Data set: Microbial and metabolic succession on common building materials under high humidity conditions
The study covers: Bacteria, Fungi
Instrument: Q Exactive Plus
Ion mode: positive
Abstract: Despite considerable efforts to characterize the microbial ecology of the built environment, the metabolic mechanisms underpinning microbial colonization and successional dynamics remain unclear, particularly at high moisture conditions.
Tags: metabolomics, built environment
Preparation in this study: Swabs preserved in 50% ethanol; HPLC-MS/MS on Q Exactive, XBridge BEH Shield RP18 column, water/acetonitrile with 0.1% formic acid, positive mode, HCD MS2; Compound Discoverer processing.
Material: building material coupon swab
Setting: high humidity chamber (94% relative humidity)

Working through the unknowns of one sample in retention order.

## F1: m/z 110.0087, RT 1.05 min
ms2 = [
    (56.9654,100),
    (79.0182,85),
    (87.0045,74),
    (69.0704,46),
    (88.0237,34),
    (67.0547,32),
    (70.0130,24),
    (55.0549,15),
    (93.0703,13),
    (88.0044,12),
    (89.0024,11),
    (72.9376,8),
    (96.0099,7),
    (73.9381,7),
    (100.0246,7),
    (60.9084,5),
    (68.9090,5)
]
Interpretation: No formula scored well. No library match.

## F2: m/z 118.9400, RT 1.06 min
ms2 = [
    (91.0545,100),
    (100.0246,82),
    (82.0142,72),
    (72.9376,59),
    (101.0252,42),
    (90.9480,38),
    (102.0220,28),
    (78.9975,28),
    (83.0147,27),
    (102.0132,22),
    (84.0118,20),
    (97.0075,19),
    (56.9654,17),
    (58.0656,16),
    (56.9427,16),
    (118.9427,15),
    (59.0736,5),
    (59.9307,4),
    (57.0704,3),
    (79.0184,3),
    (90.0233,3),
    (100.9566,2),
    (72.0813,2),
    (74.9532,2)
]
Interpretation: No formula scored well. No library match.

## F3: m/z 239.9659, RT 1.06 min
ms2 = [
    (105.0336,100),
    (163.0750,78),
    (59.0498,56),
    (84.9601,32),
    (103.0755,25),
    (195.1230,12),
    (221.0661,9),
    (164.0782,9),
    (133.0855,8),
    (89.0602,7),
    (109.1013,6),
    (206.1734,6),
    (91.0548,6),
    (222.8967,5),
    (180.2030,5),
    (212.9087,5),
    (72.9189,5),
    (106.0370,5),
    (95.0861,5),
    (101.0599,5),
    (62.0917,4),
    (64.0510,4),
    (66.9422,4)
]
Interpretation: Likely inorganic or metal-containing ion. A better scan would help confirm this. Confidence 0.75.

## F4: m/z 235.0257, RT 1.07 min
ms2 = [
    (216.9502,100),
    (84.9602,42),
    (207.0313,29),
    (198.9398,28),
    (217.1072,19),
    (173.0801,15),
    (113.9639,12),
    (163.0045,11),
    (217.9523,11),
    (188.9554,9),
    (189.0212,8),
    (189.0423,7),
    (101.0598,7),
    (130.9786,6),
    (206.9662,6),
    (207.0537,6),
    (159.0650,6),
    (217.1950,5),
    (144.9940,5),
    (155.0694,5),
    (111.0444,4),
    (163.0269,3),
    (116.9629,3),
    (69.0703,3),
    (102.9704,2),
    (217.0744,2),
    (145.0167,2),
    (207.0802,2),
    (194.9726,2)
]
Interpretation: Probably not a sample metabolite as such: iron adduct ion, FeC7H15O5+. A better scan would help confirm this. Confidence 0.79.

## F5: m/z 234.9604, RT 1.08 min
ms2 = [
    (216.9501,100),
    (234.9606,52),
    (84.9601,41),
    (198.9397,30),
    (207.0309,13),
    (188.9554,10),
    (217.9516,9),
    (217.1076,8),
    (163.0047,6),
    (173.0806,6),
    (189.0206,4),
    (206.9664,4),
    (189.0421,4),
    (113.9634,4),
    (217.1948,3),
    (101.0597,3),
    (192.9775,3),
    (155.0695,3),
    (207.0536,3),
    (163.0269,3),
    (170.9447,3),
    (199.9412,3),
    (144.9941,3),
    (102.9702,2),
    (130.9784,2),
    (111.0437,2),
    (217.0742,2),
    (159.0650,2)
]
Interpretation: Likely inorganic or metal-containing ion. Confidence 0.80.

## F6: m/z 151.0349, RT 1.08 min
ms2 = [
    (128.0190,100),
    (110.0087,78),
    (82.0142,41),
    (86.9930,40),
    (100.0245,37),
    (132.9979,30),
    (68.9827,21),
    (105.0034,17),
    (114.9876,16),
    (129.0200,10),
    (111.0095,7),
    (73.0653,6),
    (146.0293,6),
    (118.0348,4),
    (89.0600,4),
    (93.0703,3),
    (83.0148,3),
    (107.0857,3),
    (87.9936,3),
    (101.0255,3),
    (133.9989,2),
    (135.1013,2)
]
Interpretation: Probably not a sample metabolite as such: magnesium adduct ion, MgC5H7N2O2+. A better scan would help confirm this. Confidence 0.77.

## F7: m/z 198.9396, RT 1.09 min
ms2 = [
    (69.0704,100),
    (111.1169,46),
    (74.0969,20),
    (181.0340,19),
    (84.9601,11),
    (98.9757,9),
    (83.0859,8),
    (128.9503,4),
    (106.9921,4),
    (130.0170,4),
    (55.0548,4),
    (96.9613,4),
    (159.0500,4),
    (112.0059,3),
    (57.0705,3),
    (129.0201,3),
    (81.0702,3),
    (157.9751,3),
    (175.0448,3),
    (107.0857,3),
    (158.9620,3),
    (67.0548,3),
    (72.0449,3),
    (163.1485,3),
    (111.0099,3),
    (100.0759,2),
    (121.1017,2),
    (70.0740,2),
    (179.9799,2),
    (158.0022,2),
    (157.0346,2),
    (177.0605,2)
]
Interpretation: No formula scored well. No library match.

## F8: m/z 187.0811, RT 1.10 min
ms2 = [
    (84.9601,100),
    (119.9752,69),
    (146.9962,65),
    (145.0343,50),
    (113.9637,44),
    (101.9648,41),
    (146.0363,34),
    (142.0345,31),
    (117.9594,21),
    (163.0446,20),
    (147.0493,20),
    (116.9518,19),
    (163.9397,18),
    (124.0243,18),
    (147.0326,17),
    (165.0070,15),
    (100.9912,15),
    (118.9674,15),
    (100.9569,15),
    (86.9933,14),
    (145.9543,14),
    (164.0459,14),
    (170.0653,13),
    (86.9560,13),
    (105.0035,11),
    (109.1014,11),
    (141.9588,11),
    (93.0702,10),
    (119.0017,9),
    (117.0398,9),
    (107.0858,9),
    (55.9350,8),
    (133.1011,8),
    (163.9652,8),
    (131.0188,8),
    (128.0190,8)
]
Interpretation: Precursor loses C3H6 to 145.0343. No formula scored well. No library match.

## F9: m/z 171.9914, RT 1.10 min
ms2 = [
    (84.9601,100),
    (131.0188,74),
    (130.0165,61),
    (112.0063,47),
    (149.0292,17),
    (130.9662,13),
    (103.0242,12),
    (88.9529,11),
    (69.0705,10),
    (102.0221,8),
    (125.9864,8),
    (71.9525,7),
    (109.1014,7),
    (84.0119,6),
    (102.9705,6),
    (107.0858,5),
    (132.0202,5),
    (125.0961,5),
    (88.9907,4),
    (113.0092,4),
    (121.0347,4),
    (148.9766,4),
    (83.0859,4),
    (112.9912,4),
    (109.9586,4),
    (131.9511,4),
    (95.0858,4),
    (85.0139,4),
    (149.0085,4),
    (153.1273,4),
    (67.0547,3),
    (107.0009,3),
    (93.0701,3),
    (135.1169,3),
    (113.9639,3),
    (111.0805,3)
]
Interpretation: Likely inorganic or metal-containing ion. A better scan would help confirm this. Confidence 0.78.

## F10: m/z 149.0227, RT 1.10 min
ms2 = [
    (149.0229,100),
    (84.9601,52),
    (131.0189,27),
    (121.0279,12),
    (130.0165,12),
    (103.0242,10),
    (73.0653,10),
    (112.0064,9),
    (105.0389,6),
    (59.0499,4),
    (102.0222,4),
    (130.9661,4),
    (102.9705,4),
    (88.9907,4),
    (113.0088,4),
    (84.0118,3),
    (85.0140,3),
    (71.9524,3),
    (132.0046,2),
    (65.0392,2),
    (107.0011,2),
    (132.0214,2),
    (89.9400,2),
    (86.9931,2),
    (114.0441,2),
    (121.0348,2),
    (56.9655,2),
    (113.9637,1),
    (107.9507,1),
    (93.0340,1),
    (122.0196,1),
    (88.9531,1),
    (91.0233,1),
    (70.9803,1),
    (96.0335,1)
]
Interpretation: Best ion formula, uncertain: C8H5O3+.

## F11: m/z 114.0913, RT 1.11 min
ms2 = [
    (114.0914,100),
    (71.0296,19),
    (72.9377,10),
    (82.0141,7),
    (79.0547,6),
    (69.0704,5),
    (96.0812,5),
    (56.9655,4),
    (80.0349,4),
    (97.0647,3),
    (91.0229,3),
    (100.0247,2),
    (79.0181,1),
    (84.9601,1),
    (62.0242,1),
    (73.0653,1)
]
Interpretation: The ion is C6H12NO+.

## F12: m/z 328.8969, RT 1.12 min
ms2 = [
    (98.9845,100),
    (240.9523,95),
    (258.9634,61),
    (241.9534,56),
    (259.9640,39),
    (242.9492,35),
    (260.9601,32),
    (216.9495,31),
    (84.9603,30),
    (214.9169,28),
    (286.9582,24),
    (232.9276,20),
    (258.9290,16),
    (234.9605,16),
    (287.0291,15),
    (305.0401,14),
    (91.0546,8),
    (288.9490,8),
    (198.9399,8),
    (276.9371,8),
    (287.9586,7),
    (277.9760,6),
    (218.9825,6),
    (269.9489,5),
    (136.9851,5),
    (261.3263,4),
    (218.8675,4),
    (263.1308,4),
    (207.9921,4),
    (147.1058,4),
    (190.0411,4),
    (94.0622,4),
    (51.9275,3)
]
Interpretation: Likely inorganic or metal-containing ion. Confidence 0.80.

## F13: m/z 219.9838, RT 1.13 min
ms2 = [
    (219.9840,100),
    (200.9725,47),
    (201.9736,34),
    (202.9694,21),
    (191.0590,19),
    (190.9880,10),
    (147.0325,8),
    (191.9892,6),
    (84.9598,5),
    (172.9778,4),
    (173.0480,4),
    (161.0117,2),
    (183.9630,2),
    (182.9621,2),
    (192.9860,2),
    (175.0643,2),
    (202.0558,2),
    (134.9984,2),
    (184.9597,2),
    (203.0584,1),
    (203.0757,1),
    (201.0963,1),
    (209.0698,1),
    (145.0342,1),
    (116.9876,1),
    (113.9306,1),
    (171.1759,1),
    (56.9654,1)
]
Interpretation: Probably not a sample metabolite as such: iron adduct ion, FeC6H12O3S+. Confidence 0.62.

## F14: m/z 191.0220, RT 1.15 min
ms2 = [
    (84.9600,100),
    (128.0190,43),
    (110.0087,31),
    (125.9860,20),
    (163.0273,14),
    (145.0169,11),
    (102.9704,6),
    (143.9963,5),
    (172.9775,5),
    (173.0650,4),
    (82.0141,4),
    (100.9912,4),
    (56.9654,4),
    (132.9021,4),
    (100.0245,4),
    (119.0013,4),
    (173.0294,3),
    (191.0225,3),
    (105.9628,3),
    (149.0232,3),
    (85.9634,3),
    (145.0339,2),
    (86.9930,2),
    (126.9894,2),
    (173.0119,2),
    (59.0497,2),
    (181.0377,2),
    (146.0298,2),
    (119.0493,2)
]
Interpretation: Probably not a sample metabolite as such: calcium adduct ion, CaC5H11O5+. Confidence 0.63.

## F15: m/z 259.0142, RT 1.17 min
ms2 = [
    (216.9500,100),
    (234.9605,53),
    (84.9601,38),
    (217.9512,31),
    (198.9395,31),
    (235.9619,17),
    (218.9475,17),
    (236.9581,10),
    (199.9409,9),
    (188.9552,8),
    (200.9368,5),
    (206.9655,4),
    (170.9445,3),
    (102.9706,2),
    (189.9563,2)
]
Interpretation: Likely inorganic or metal-containing ion. Confidence 0.80.

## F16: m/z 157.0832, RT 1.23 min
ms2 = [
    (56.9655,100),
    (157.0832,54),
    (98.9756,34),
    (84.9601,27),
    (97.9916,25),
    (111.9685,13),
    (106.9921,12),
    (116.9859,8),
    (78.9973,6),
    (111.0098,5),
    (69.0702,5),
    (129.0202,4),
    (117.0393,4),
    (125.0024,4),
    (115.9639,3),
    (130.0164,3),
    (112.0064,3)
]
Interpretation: Best ion formula, uncertain: C6H14NaO3+. A better scan would help confirm this. Some main peaks are unassigned, so the spectrum may be mixed.
